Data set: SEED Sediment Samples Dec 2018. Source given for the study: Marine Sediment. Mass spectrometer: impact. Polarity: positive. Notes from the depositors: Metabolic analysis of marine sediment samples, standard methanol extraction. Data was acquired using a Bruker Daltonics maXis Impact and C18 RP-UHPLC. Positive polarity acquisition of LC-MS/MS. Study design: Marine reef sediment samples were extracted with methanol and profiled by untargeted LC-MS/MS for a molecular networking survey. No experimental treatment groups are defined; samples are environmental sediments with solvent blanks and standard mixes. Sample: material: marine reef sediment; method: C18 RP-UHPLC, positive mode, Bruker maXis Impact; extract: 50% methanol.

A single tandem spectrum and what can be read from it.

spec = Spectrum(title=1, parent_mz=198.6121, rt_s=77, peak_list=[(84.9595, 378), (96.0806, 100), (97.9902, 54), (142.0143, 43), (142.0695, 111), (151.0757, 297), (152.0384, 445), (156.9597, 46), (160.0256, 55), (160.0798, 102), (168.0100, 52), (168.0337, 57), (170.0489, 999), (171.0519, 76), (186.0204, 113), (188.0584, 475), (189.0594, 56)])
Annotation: Unassigned.
